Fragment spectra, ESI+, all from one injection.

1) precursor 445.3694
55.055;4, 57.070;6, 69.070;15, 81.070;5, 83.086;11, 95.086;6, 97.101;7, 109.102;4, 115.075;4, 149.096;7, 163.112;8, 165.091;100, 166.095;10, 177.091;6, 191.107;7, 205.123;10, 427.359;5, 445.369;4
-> Likely formula C29H48O3 ([M+H]+, ion C29H49O3+). Class: Prenol lipids. Confidence 0.71. It comes off at 345 s.
Chance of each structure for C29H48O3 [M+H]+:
  Cc1c(C)c2c(c(C)c1O)CC(=O)C(C)(CCCC(C)CCCC(C)CCCC(C)C)O2: 0.09
  Cc1c(C)c2c(c(C)c1O)CCC(C)(CCCC(C)CCCC(C)CCCC1(C)CO1)O2 (in silico): 0.07
  Cc1c(C)c2c(c(C)c1O)CCC(C)(CCCC(C)CCCC(C)CCC1OC1(C)C)O2 (in silico): 0.03
  other: 0.81
Peak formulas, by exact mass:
  445.369 precursor
  427.359 C29H47O2+
  205.123 C13H17O2+
  191.107 C12H15O2+
  177.091 C11H13O2+
  165.091 C10H13O2+
  163.112 C11H15O+
  149.096 C10H13O+
  115.075 C6H11O2+
  97.101 C7H13+
  95.086 C7H11+
  83.086 C6H11+
  81.070 C6H9+
  69.070 C5H9+
  57.070 C4H9+

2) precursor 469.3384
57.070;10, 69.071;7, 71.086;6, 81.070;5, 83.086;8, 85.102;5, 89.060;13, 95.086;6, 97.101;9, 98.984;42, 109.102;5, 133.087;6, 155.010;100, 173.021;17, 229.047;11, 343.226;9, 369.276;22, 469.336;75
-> By mass alone: 133.087 C6H13O3+, 109.102 C8H13+, 97.101 C7H13+, 95.086 C7H11+, 89.060 C4H9O2+, 83.086 C6H11+, 71.086 C5H11+, 69.071 C5H9+, 57.070 C4H9+. It comes off at 337 s.

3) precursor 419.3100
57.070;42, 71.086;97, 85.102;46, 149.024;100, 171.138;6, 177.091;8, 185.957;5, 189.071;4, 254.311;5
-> By mass alone: 85.102 C6H13+, 71.086 C5H11+, 57.070 C4H9+. It comes off at 366 s.

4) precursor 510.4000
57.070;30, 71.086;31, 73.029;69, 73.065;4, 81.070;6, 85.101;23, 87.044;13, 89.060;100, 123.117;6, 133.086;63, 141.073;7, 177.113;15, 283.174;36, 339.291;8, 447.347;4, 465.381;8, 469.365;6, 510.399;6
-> Best ion formula, uncertain: C26H56NO8+. Confidence 0.58. It comes off at 340 s.
Peak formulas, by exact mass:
  510.399 precursor
  465.381 C25H53O7+
  283.174 C12H27O7+
  177.113 C8H17O4+
  133.086 C6H13O3+
  123.117 C9H15+
  89.060 C4H9O2+
  87.044 C4H7O2+
  85.101 C6H13+
  81.070 C6H9+
  73.029 C3H5O2+
  71.086 C5H11+
  57.070 C4H9+

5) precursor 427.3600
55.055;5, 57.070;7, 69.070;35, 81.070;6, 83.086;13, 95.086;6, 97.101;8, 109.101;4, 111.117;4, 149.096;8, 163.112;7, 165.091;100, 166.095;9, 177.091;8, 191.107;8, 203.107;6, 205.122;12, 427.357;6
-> Likely formula C29H46O2 ([M+H]+, ion C29H47O2+). Class: Prenol lipids. Confidence 0.84. It comes off at 342 s.
Chance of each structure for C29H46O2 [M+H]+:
  CC(C)=CCCC(C)=CCCC(C)CCCC1(C)CCc2c(C)c(O)c(C)c(C)c2O1: 0.49
  other: 0.51
Peak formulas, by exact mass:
  427.357 precursor
  205.122 C13H17O2+
  203.107 C13H15O2+
  191.107 C12H15O2+
  177.091 C11H13O2+
  165.091 C10H13O2+
  163.112 C11H15O+
  149.096 C10H13O+
  111.117 C8H15+
  109.101 C8H13+
  97.101 C7H13+
  95.086 C7H11+
  83.086 C6H11+
  81.070 C6H9+
  69.070 C5H9+
  57.070 C4H9+
  55.055 C4H7+

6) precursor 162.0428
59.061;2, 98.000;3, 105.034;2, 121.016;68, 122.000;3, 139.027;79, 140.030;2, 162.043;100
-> Likely calcium adduct ion: CaC2H10N4O2+. Confidence 0.67. It comes off at 352 s.

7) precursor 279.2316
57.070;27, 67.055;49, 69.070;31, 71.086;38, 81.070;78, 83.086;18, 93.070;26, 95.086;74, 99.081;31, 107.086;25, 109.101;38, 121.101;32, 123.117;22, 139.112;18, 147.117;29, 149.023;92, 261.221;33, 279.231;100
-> The ion is C18H31O2+. Class: Fatty Acyls. Confidence 1.00. It comes off at 336 s.
Peak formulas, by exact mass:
  279.231 precursor
  261.221 C18H29O+
  147.117 C11H15+
  139.112 C9H15O+
  123.117 C9H15+
  121.101 C9H13+
  109.101 C8H13+
  107.086 C8H11+
  99.081 C6H11O+
  95.086 C7H11+
  93.070 C7H9+
  83.086 C6H11+
  81.070 C6H9+
  71.086 C5H11+
  69.070 C5H9+
  67.055 C5H7+
  57.070 C4H9+

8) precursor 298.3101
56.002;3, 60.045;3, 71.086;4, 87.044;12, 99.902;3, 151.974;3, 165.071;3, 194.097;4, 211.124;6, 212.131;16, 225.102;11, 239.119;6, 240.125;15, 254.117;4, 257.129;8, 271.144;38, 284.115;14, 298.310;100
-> Best ion formula, uncertain: C19H40NO+. This scan alone may not settle the call. Some main peaks are unassigned, so the spectrum may be mixed. It comes off at 355 s.

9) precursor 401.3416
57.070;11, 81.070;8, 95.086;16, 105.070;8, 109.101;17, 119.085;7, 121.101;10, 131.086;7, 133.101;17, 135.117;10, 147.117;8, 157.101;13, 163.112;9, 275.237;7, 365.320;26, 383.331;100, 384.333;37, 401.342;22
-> Likely formula C27H44O2 ([M+H]+, ion C27H45O2+). Class: Steroids and steroid derivatives. Confidence 0.82. It comes off at 351 s.
Chance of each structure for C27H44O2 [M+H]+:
  C=C1CCC(O)CC1=CC=C1C(O)CCC2(C)C1CCC2C(C)CCCC(C)C: 0.09
  7-Dehydrocholesterol 5,6-oxide, CC(C)CCCC(C)C1CCC2C3=CC4OC45CC(O)CCC5(C)C3CCC21C: 0.06
  alfacalcidol, C=C1C(=CC=C2CCCC3(C)C2CCC3C(C)CCCC(C)C)CC(O)CC1O: 0.03
  cholesta-6,8(14)-dien-3beta,5alpha-diol, CC(C)CCCC(C)C1CCC2=C3C=CC4(O)CC(O)CCC4(C)C3CCC21C: 0.03
  Cholesta-5,7-diene-1,3-diol, CC(C)CCCC(C)C1CCC2C3=CC=C4CC(O)CC(O)C4(C)C3CCC21C: 0.03
  other: 0.76
Peak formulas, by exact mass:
  401.342 precursor
  383.331 C27H43O+
  365.320 C27H41+
  275.237 C19H31O+
  163.112 C11H15O+
  157.101 C12H13+
  147.117 C11H15+
  135.117 C10H15+
  133.101 C10H13+
  131.086 C10H11+
  121.101 C9H13+
  119.085 C9H11+
  109.101 C8H13+
  105.070 C8H9+
  95.086 C7H11+
  81.070 C6H9+
  57.070 C4H9+

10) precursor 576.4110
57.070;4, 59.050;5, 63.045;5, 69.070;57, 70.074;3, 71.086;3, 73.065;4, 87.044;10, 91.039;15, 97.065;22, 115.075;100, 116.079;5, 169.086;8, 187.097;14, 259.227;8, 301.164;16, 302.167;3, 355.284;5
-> Likely formula C30H54O9 ([M+NH4]+, ion C30H58NO9+). Confidence 0.80. It comes off at 346 s.
Peak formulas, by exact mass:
  355.284 C21H39O4+
  301.164 C15H25O6+
  259.227 C15H31O3+
  187.097 C9H15O4+
  169.086 C9H13O3+
  115.075 C6H11O2+
  97.065 C6H9O+
  91.039 C3H7O3+
  87.044 C4H7O2+
  73.065 C4H9O+
  69.070 C5H9+
  63.045 C2H7O2+
  59.050 C3H7O+

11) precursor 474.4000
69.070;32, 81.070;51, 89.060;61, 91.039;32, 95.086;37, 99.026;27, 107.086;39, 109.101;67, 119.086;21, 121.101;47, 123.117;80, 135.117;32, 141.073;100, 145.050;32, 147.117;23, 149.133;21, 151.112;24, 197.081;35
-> By mass alone: 149.133 C11H17+, 147.117 C11H15+, 135.117 C10H15+, 123.117 C9H15+, 121.101 C9H13+, 119.086 C9H11+, 109.101 C8H13+, 107.086 C8H11+, 95.086 C7H11+, 91.039 C3H7O3+, 89.060 C4H9O2+, 81.070 C6H9+, 69.070 C5H9+. Commonly read as 89.060 (polyethylene glycol unit), though other structures fit. It comes off at 339 s.

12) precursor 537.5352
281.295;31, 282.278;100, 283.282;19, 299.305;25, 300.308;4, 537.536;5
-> [M+H]+ of C34H68N2O2; a weak lead is N-[2-(hexadecanoylamino)ethyl]hexadecanamide, CCCCCCCCCCCCCCCC(=O)NCCNC(=O)CCCCCCCCCCCCCCC or something close to it. Class: Fatty Acyls. Confidence 0.68. It comes off at 365 s.
Chance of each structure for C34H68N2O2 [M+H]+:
  N-[2-(hexadecanoylamino)ethyl]hexadecanamide, CCCCCCCCCCCCCCCC(=O)NCCNC(=O)CCCCCCCCCCCCCCC: 0.68
  other: 0.32
Peak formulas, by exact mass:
  537.536 precursor
  299.305 C18H39N2O+
  282.278 C18H36NO+
  281.295 C18H37N2+

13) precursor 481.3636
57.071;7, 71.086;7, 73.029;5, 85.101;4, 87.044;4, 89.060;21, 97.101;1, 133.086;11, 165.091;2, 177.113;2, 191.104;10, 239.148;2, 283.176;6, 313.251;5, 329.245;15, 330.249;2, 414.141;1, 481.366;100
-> Likely formula C30H50O3 ([M+Na]+, ion C30H50NaO3+). This scan alone may not settle the call. Confidence 0.72. It comes off at 340 s.
Peak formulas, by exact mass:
  481.366 precursor
  329.245 C20H34NaO2+
  191.104 C10H16NaO2+
  165.091 C10H13O2+
  97.101 C7H13+
  87.044 C4H7O2+
  85.101 C6H13+
  73.029 C3H5O2+
  71.086 C5H11+
  57.071 C4H9+

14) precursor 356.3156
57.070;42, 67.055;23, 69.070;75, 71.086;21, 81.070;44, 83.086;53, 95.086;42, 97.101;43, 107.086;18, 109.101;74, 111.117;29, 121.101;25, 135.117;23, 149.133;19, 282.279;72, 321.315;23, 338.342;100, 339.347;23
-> The ion is C21H42NO3+. Confidence 1.00. It comes off at 338 s.
Peak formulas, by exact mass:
  282.279 C18H36NO+
  149.133 C11H17+
  135.117 C10H15+
  121.101 C9H13+
  111.117 C8H15+
  109.101 C8H13+
  107.086 C8H11+
  97.101 C7H13+
  95.086 C7H11+
  83.086 C6H11+
  81.070 C6H9+
  71.086 C5H11+
  69.070 C5H9+
  67.055 C5H7+
  57.070 C4H9+

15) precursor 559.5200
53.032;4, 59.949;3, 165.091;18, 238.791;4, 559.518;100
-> [M+Na]+ of C34H68N2O2; a weak lead is N-[2-(hexadecanoylamino)ethyl]hexadecanamide, CCCCCCCCCCCCCCCC(=O)NCCNC(=O)CCCCCCCCCCCCCCC or something close to it. Class: Fatty Acyls. Another ion of the same compound would help confirm this. Confidence 0.62. It comes off at 366 s.
Peak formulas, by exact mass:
  559.518 precursor
  165.091 C10H13O2+

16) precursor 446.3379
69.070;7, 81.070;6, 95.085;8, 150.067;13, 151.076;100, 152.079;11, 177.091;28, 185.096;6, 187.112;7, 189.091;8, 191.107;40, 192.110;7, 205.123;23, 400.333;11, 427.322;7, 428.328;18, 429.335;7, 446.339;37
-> Losses from the precursor: H2O to 428.328, CH2O2 to 400.333. Candidate ion formulas, none certain: C26H44N3O3+, score 0.77; C24H49NO4P+, score 0.22. If right, neutral C26H43N3O3, [M+H]+. Assuming C26H44N3O3+: peaks explained: 428.328 C26H42N3O2+, 400.333 C25H42N3O+, 205.123 C13H17O2+, 191.107 C12H15O2+, 189.091 C12H13O2+, 187.112 C13H15O+, 185.096 C13H13O+, 177.091 C11H13O2+, 151.076 C9H11O2+, 95.085 C7H11+, 81.070 C6H9+, 69.070 C5H9+. It comes off at 359 s.

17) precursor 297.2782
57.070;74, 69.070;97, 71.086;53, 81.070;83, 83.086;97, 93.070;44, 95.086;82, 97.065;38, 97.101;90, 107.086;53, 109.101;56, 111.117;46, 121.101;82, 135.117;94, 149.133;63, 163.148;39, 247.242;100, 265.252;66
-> A weak lead: FA 18:1 methyl ester, C19H36O2, [M+H]+. Confidence 0.65. It comes off at 341 s.
Peak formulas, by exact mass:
  265.252 C18H33O+
  247.242 C18H31+
  163.148 C12H19+
  149.133 C11H17+
  135.117 C10H15+
  121.101 C9H13+
  111.117 C8H15+
  109.101 C8H13+
  107.086 C8H11+
  97.101 C7H13+
  97.065 C6H9O+
  95.086 C7H11+
  93.070 C7H9+
  83.086 C6H11+
  81.070 C6H9+
  71.086 C5H11+
  69.070 C5H9+
  57.070 C4H9+

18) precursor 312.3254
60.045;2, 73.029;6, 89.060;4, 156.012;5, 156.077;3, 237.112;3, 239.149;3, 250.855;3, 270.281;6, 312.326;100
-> Best ion formula, uncertain: C20H42NO+. This scan alone may not settle the call. It comes off at 356 s.

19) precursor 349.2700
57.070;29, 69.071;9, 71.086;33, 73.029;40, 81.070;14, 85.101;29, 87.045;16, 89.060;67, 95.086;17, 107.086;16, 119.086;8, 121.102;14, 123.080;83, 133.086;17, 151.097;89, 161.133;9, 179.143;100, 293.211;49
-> By mass alone: 161.133 C12H17+, 133.086 C6H13O3+, 121.102 C9H13+, 119.086 C9H11+, 107.086 C8H11+, 95.086 C7H11+, 89.060 C4H9O2+, 87.045 C4H7O2+, 85.101 C6H13+, 81.070 C6H9+, 73.029 C3H5O2+, 71.086 C5H11+, 69.071 C5H9+, 57.070 C4H9+. Commonly read as 133.086 (polyethylene glycol unit), 89.060 (polyethylene glycol unit), though other structures fit. Candidate ion formulas, none certain: C17H37N2O5+, score 0.09. It comes off at 340 s.

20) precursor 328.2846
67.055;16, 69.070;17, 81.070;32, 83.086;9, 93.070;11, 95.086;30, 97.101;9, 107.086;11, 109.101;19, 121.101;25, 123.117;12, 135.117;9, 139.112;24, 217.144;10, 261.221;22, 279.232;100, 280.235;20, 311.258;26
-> A weak lead: FA 18:2;O methyl ester, C19H34O3, [M+NH4]+. Confidence 0.58. It comes off at 338 s.
Peak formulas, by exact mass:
  311.258 C19H35O3+
  279.232 C18H31O2+
  261.221 C18H29O+
  139.112 C9H15O+
  135.117 C10H15+
  123.117 C9H15+
  121.101 C9H13+
  109.101 C8H13+
  107.086 C8H11+
  97.101 C7H13+
  95.086 C7H11+
  93.070 C7H9+
  83.086 C6H11+
  81.070 C6H9+
  69.070 C5H9+
  67.055 C5H7+

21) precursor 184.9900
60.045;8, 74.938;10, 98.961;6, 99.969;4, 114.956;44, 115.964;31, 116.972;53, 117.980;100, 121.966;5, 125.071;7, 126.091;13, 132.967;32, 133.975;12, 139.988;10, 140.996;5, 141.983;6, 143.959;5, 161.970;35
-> Reads as inorganic or metal-containing ion. Confidence 0.80. It comes off at 359 s.

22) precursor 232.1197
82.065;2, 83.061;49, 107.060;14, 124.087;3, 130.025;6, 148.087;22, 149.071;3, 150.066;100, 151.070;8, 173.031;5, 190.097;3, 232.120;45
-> Likely formula C11H13N5O ([M+H]+, ion C11H14N5O+). Confidence 0.83. It comes off at 351 s.
Peak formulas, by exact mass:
  232.120 precursor
  150.066 C7H8N3O+
  148.087 C8H10N3+
  107.060 C6H7N2+
  83.061 C4H7N2+

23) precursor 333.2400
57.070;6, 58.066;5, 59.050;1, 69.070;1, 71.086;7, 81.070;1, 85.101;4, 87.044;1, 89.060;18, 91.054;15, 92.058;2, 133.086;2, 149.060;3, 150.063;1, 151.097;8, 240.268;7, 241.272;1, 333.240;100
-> Best ion formula, uncertain: C19H34NaO3+. This scan alone may not settle the call. Confidence 0.72. It comes off at 337 s.
Peak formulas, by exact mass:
  333.240 precursor
  91.054 C7H7+
  85.101 C6H13+
  71.086 C5H11+
  59.050 C3H7O+
  57.070 C4H9+

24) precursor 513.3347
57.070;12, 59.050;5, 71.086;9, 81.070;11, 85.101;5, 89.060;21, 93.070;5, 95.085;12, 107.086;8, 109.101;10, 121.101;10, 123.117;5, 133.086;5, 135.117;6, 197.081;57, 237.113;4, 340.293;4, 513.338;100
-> Best ion formula, uncertain: C30H50KO4+. Another ion of the same compound would help confirm this. Confidence 0.83. It comes off at 338 s.
Peak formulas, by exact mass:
  513.338 precursor
  237.113 C13H17O4+
  197.081 C10H13O4+
  135.117 C10H15+
  123.117 C9H15+
  121.101 C9H13+
  109.101 C8H13+
  107.086 C8H11+
  95.085 C7H11+
  93.070 C7H9+
  85.101 C6H13+
  81.070 C6H9+
  71.086 C5H11+
  59.050 C3H7O+
  57.070 C4H9+

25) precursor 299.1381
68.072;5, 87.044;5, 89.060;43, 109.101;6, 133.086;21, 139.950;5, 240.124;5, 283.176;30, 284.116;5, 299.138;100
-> Likely formula C17H18N2O3 ([M+H]+, ion C17H19N2O3+). This scan alone may not settle the call. Confidence 0.82. It comes off at 357 s.
Peak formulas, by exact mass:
  299.138 precursor
  284.116 C16H16N2O3+•
  109.101 C8H13+
  87.044 C4H7O2+

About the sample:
Organism or sample type: Rattus norvegicus
MS platform: Q Exactive
Run details: material: feces
Project: ONR RatStudy
Keywords: Sleep Deprivation
